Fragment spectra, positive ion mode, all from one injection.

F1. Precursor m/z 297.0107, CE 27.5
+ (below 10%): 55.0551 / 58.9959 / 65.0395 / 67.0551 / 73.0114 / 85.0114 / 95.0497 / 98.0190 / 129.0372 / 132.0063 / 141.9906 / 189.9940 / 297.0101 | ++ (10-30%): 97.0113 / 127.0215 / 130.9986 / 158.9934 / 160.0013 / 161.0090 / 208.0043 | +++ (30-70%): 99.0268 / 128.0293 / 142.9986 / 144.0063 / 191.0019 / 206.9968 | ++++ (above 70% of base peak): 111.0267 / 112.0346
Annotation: Small ions: 95.0497 C6H7O+. Formula candidates: C10H11FKN2O3S+ 0.10. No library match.

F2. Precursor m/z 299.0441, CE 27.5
+ (below 10%): 58.9959 [C2H3S+] / 67.0551 [C5H7+] / 69.0707 [C5H9+] / 87.0270 [C4H7S+] / 97.0654 [C6H9O+] / 101.0425 [C5H9S+] / 112.0887 / 179.0856 / 193.0354 [C7H13O2S2+] / 207.0804 / 209.0304 [C7H13O3S2+ loss of C3H6OS] / 219.0508 [C9H15O2S2+ loss of CH4O2S] / 239.1067 / 269.0808 / 284.1044 / 299.0437 [C10H19O4S3+ (precursor)] | ++ (10-30%): 72.0816 / 79.0549 [C6H7+] / 81.0706 [C6H9+] / 99.0269 [C5H7S+] / 100.0762 / 114.0503 / 115.0581 [C6H11S+] / 129.0371 [C6H9OS+] / 235.0756 / 267.1015 | +++ (30-70%): 131.0527 [C6H11OS+] | ++++ (above 70% of base peak): 113.0423 [C6H9S+]
Annotation: Ion C10H19O4S3+, likely [M+H]+ of C10H18O4S3; structure open.

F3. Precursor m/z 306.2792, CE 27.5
+ (below 10%): 55.0186 [C3H3O+] / 55.0552 [C4H7+] / 57.0709 [C4H9+] / 69.0707 [C5H9+] / 69.9559 / 79.0550 [C6H7+] / 81.0706 [C6H9+] / 83.0862 [C6H11+] / 85.0529 / 86.0607 [C4H8NO+] / 91.0549 [C7H7+] / 93.0704 [C7H9+] / 95.0861 [C7H11+] / 97.1018 [C7H13+] / 105.0704 [C8H9+] / 107.0860 [C8H11+] / 109.1016 [C8H13+] / 112.0761 [C6H10NO+] / 113.0422 / 137.0599 / 140.1070 [C8H14NO+] / 154.1230 [C9H16NO+] / 196.1698 [C12H22NO+] / 208.1697 [C13H22NO+ loss of C7H14] / 236.2010 [C15H26NO+ loss of C5H10] | ++ (10-30%): 67.0551 [C5H7+] / 98.0606 [C5H8NO+] | ++++ (above 70% of base peak): 306.2792 [C20H36NO+ (precursor)]
Annotation: Ion C20H36NO+, likely [M+H]+ of C20H35NO; structure open.
Structure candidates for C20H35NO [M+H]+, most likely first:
- 2-[(8Z,11Z)-heptadeca-8,11-dienyl]-4,5-dihydro-1,3-oxazole, CCCCCC=CCC=CCCCCCCCC1=NCCO1: 0.49
- none of these: 0.51

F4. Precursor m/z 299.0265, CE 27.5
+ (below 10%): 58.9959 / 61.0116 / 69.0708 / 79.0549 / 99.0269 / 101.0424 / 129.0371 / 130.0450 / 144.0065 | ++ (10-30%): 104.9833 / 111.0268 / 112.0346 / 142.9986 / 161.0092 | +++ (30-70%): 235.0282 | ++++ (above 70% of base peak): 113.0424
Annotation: Formula candidates: C10H11N4O3S2+ 0.47. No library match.

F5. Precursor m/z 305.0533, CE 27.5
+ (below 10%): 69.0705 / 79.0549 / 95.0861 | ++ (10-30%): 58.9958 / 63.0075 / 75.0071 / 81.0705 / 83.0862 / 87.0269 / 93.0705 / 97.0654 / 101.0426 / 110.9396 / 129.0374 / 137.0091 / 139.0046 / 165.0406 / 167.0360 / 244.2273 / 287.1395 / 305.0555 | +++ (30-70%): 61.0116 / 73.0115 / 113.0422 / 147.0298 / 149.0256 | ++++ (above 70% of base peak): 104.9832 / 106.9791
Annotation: Small ions: 165.0406 C6H5N4O2+, 97.0654 C6H9O+, 95.0861 C7H11+, 93.0705 C7H9+. Formula: undetermined. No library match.

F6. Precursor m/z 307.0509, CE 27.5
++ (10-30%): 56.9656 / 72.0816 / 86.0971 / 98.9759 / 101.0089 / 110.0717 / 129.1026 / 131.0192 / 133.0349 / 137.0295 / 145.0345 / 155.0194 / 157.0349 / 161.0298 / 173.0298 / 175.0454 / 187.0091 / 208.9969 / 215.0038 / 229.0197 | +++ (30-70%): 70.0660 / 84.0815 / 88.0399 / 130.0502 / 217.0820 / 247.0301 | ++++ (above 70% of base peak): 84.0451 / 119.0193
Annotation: Losses from the precursor: C2H4O2 to 247.0301, C6H8O6 to 131.0192. Small ions: 110.0717 C5H8N3+. Formula: undetermined. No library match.

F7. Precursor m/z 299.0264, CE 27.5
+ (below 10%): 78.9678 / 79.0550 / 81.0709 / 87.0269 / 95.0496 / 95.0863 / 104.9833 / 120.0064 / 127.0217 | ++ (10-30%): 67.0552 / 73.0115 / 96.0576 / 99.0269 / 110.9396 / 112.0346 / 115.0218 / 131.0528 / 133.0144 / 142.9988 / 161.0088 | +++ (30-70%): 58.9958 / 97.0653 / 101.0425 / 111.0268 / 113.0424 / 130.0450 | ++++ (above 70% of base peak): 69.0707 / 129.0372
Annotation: Small ions: 97.0653 C6H9O+, 95.0496 C6H7O+. Formula: undetermined. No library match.

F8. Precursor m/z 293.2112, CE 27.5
++ (10-30%): 53.0394 [C4H5+] / 55.0187 [C3H3O+] / 55.0550 [C4H7+] / 95.0497 [C6H7O+] / 97.0655 [C6H9O+] / 107.0497 [C7H7O+] / 107.0861 [C8H11+] / 109.1016 [C8H13+] / 117.0703 [C9H9+] / 121.1016 [C9H13+] / 123.0807 [C8H11O+] / 131.0860 [C10H11+] / 135.1170 [C10H15+] / 145.1015 [C11H13+] / 147.1168 [C11H15+] | +++ (30-70%): 67.0551 [C5H7+] / 69.0707 [C5H9+] / 79.0550 [C6H7+] / 81.0341 [C5H5O+] / 91.0548 [C7H7+] / 93.0705 [C7H9+] / 95.0861 [C7H11+] / 119.0859 [C9H11+] / 133.1014 [C10H13+] / 275.2012 [C18H27O2+ loss of H2O] / 293.2120 [C18H29O3+ (precursor)] | ++++ (above 70% of base peak): 81.0706 [C6H9+] / 105.0704 [C8H9+]
Annotation: Ion C18H29O3+, likely [M+H]+ of C18H28O3; structure open.

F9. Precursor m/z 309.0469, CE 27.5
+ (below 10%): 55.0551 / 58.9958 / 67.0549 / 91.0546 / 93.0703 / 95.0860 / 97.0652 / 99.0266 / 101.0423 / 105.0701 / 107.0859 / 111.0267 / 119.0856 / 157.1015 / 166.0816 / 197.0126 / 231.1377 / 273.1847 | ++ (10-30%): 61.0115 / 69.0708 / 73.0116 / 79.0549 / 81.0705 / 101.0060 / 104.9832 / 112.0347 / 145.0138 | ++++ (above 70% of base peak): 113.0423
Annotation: Small ions: 145.0138 C5H5O5+, 107.0859 C8H11+, 105.0701 C8H9+, 97.0652 C6H9O+, 95.0860 C7H11+, 93.0703 C7H9+. Formula: undetermined. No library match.

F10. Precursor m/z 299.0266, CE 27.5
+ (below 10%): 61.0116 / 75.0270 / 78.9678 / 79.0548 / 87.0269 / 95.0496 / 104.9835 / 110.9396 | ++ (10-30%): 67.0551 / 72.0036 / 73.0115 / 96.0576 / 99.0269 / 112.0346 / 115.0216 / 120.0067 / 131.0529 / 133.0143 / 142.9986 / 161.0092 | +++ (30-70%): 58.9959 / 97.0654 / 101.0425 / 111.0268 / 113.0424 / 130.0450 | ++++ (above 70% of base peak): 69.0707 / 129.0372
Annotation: Small ions: 97.0654 C6H9O+, 95.0496 C6H7O+, 79.0548 C6H7+. Formula: undetermined. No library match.

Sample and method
Organism listed for the study: Allium macrostemon
MS platform: Q Exactive
Dataset: Reference metabolome of Allium macrostemon, several tissues, redundant spectra removed
